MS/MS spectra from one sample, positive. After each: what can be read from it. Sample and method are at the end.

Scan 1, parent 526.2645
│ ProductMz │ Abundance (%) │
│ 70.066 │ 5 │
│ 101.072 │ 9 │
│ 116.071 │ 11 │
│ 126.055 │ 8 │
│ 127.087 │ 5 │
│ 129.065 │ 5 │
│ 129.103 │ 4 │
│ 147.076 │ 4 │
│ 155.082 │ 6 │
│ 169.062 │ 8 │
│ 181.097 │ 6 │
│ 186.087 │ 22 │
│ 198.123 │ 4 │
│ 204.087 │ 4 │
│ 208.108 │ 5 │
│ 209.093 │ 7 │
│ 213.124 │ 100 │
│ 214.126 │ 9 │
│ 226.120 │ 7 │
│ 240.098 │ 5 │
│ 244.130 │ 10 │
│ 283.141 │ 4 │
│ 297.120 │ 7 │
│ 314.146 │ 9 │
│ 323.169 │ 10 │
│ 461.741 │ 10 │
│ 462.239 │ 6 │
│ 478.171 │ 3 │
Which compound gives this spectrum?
Small ions: 155.082 C7H11N2O2+, 127.087 C6H11N2O+, 116.071 C5H10NO2+, 70.066 C4H8N+. Elutes at 1.1 min.

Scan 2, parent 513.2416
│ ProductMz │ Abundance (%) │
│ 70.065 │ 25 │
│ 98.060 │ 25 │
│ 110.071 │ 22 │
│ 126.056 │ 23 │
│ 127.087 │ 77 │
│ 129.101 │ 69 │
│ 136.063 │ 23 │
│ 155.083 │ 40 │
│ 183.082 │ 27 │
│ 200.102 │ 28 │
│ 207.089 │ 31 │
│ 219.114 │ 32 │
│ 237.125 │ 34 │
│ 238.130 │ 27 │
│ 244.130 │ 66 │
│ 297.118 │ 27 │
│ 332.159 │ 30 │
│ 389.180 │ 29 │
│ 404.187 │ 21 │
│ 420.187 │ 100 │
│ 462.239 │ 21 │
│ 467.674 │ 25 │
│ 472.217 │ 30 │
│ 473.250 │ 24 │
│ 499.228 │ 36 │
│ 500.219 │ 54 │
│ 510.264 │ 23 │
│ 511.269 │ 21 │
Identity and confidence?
Small ions: 126.056 C6H8NO2+, 110.071 C5H8N3+, 70.065 C4H8N+. Possible markers: 110.071 (histidine immonium), 70.065 (proline immonium). Elutes at 1.4 min.

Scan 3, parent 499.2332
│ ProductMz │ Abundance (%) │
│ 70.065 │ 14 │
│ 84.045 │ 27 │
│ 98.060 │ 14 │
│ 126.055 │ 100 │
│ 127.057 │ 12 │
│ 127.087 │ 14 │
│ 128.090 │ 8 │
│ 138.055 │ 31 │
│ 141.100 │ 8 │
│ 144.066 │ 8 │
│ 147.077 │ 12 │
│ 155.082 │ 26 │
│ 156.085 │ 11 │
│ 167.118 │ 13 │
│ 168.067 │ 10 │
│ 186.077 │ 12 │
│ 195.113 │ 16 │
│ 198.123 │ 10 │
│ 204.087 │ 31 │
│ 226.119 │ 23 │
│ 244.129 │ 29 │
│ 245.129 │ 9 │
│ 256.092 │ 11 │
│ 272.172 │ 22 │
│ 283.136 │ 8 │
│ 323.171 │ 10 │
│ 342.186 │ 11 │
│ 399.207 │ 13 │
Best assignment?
Small ions: 147.077 C5H11N2O3+, 144.066 C6H10NO3+, 138.055 C7H8NO2+, 127.087 C6H11N2O+, 126.055 C6H8NO2+, 84.045 C4H6NO+, 70.065 C4H8N+. Possible markers: 84.045 (glutamate or glutamine fragment). Elutes at 0.8 min.

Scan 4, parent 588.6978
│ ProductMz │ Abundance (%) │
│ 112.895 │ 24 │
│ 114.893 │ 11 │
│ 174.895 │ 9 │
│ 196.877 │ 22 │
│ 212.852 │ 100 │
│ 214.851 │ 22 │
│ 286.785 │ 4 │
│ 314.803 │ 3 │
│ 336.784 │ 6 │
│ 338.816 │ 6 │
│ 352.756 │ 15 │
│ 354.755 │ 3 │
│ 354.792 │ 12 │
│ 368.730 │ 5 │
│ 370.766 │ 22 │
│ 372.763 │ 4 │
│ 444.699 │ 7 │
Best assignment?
Reads as inorganic or metal-containing ion. Elutes at 0.2 min.

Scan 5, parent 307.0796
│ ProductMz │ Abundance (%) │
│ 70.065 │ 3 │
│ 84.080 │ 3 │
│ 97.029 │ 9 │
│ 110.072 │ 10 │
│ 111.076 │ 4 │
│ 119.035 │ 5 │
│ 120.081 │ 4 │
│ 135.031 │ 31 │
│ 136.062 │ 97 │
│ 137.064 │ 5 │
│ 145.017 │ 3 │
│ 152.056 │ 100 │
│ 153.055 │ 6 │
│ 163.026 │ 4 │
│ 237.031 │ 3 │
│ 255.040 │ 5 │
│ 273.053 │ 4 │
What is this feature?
Small ions: 135.031 C5H3N4O+, 119.035 C5H3N4+, 97.029 C5H5O2+. Tentative formulas, best first: C11H11N6O5+ (score 0.35, explains 82%). Elutes at 1.5 min.

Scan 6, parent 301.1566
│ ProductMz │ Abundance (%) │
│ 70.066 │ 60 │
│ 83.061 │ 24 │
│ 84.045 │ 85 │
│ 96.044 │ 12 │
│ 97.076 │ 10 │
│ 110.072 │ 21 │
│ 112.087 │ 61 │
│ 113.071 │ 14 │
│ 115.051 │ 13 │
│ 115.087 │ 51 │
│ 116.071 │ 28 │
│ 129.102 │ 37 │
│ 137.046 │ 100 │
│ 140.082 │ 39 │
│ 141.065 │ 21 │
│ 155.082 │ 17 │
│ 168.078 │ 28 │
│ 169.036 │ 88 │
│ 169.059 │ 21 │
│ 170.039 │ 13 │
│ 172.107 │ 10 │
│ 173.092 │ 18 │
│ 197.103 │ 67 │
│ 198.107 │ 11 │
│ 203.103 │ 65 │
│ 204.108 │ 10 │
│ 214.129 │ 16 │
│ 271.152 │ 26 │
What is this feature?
Small ions: 173.092 C7H13N2O3+, 155.082 C7H11N2O2+, 116.071 C5H10NO2+, 115.087 C5H11N2O+, 113.071 C5H9N2O+, 97.076 C5H9N2+, 84.045 C4H6NO+, 83.061 C4H7N2+, 70.066 C4H8N+. Possible markers: 84.045 (glutamate or glutamine fragment), 70.066 (proline immonium). Elutes at 0.3 min.

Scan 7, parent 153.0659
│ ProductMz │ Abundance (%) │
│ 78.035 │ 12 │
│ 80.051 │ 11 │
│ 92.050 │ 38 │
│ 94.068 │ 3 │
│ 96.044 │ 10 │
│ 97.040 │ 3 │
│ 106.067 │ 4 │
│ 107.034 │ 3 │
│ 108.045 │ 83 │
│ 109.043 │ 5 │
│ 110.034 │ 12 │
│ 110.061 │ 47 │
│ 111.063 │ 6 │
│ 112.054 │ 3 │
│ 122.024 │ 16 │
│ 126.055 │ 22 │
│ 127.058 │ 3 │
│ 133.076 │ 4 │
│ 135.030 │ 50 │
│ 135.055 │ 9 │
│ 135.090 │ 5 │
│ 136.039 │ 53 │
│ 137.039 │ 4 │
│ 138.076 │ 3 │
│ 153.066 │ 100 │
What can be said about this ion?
Likely N1-Methyl-2-pyridone-5-carboxamide, Cn1cc(C(N)=O)ccc1=O (C7H8N2O2, [M+H]+). This scan alone may not settle the call. Elutes at 0.6 min.
Structure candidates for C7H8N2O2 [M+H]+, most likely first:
0.88 N1-Methyl-2-pyridone-5-carboxamide, Cn1cc(C(N)=O)ccc1=O
0.12 none of these
Peak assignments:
78.035 = C5H4N+ (C2H5NO2 lost)
92.050 = C6H6N+ (CH3NO2 lost)
96.044 = C5H6NO+ (C2H3NO lost)
108.045 = C6H6NO+ (CH3NO lost)
110.061 = C6H8NO+ (HNCO lost)
122.024 = C6H4NO2+ (CH5N lost)
126.055 = C6H8NO2+ (HCN lost)
135.055 = C7H7N2O+ (H2O lost)
136.039 = C7H6NO2+ (NH3 lost)
153.066 = C7H9N2O2+ (precursor)

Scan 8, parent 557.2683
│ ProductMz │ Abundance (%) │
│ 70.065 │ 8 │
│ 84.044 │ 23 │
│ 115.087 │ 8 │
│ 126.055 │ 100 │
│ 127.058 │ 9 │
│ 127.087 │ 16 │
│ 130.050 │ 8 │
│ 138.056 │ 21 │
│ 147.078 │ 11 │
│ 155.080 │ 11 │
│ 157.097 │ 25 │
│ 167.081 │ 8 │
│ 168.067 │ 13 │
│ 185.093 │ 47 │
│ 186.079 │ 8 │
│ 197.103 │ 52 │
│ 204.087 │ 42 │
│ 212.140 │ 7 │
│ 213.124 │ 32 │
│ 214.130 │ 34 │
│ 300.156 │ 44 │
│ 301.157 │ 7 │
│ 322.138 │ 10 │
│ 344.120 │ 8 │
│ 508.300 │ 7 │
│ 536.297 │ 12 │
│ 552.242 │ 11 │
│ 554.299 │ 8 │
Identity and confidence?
Small ions: 138.056 C7H8NO2+, 130.050 C5H8NO3+, 127.087 C6H11N2O+, 126.055 C6H8NO2+, 115.087 C5H11N2O+, 84.044 C4H6NO+, 70.065 C4H8N+. Possible markers: 84.044 (glutamate or glutamine fragment). Elutes at 0.5 min.

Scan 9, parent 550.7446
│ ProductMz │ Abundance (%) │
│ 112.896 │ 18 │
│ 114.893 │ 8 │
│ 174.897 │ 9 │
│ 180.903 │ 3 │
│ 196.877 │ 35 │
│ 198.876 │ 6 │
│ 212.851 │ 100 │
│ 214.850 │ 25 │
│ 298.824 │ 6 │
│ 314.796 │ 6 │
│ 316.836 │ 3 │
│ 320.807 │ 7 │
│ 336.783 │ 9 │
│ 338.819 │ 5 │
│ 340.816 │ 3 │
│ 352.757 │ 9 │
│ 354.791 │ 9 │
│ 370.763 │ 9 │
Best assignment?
Reads as inorganic or metal-containing ion. Elutes at 0.2 min.

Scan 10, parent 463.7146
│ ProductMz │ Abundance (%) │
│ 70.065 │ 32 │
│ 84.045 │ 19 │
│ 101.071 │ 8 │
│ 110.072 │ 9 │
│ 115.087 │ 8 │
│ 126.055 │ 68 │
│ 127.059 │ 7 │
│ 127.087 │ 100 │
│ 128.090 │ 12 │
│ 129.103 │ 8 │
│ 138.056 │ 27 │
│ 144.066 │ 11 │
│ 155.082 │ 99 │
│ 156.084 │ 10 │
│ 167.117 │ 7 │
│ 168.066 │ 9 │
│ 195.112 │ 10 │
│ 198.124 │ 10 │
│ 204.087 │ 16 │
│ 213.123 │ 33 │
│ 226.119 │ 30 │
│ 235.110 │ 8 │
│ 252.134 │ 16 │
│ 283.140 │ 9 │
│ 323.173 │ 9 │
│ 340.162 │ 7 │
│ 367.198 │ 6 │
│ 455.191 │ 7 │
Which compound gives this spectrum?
Small ions: 168.066 C8H10NO3+, 155.082 C7H11N2O2+, 144.066 C6H10NO3+, 138.056 C7H8NO2+, 129.103 C6H13N2O+, 127.087 C6H11N2O+, 115.087 C5H11N2O+, 101.071 C4H9N2O+, 84.045 C4H6NO+, 70.065 C4H8N+. Possible markers: 84.045 (glutamate or glutamine fragment), 70.065 (proline immonium). Elutes at 0.7 min.

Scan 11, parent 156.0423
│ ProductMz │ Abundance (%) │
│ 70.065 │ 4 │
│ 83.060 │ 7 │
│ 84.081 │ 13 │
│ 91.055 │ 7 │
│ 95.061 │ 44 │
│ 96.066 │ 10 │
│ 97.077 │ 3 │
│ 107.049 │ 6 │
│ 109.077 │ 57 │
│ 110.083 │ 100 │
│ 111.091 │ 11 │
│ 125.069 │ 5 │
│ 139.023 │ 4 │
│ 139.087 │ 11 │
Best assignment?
Ion formula probably C5H11KNO2+. This ion alone may not settle the call. Some main peaks are unassigned, so the spectrum may be mixed. Elutes at 0.3 min.

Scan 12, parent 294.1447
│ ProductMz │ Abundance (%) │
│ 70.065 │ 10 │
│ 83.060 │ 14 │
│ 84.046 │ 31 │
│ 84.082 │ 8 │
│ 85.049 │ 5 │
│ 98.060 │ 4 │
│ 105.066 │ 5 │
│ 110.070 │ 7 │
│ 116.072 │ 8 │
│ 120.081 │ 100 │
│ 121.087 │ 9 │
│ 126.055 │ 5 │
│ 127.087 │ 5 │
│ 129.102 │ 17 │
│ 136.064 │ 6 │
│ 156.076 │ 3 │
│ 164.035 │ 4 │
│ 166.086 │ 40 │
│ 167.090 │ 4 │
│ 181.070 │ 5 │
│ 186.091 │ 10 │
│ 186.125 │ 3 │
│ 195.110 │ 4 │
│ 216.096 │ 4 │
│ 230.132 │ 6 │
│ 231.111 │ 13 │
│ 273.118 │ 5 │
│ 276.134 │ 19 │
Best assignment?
[M+H]+ of C14H19N3O4; probably Gln-Phe, NC(=O)CCC(N)C(=O)NC(Cc1ccccc1)C(=O)O or a near isomer. Class: Carboxylic acids and derivatives. Elutes at 1.5 min.
Structure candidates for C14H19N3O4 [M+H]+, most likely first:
0.72 Gln-Phe, NC(=O)CCC(N)C(=O)NC(Cc1ccccc1)C(=O)O
0.28 none of these
Peak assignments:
70.065 = C4H8N+
83.060 = C4H7N2+
98.060 = C5H8NO+
105.066 = C3H9N2O2+
116.072 = C5H10NO2+
120.081 = C8H10N+
126.055 = C6H8NO2+
127.087 = C6H11N2O+
129.102 = C6H13N2O+
164.035 = C8H6NO3+
166.086 = C9H12NO2+
276.134 = C14H18N3O3+ (H2O lost)

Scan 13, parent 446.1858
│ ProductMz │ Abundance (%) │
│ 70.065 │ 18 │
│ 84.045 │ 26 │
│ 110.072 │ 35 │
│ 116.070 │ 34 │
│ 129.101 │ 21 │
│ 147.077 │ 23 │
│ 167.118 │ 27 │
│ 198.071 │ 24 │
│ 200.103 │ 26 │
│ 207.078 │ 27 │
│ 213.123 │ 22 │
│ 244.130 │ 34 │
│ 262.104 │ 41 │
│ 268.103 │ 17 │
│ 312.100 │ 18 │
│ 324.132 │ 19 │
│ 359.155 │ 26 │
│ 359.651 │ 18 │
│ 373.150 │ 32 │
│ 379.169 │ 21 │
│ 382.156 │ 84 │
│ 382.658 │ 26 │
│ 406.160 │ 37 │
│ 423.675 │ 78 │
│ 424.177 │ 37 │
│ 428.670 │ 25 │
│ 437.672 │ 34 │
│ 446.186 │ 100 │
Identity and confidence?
Small ions: 167.118 C9H15N2O+, 147.077 C5H11N2O3+, 110.072 C5H8N3+, 84.045 C4H6NO+, 70.065 C4H8N+. Possible markers: 110.072 (histidine immonium), 84.045 (glutamate or glutamine fragment), 70.065 (proline immonium). Elutes at 1.4 min.

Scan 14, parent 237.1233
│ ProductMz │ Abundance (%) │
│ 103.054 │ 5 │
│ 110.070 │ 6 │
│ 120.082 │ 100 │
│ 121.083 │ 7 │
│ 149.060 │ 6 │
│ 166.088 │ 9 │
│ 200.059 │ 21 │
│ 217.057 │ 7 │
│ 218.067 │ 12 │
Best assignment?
Composition C12H17N2O3+; not identified further. This scan alone may not settle the call. Elutes at 1.6 min.

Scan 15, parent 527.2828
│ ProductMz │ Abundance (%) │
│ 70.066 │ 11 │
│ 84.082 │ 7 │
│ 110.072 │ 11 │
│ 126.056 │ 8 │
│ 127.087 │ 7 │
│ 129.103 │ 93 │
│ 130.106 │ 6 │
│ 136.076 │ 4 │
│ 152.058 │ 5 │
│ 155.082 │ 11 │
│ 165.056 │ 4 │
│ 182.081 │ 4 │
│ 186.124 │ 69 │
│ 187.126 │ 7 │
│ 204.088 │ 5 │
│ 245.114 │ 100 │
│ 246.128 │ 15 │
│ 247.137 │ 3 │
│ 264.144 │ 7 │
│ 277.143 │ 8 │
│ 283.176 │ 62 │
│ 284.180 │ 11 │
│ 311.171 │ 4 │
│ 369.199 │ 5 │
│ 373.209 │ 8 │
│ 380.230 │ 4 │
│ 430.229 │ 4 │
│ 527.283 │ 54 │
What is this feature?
Small ions: 155.082 C7H11N2O2+, 129.103 C6H13N2O+, 127.087 C6H11N2O+, 126.056 C6H8NO2+, 70.066 C4H8N+. Elutes at 0.4 min.

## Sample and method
Source: Homo sapiens
Mass spectrometer: maXis
Time: time point 1
Treatment: before tooth brushing
Material: saliva
Extract: methanol
Study: SEED - Saliva Metabolomics
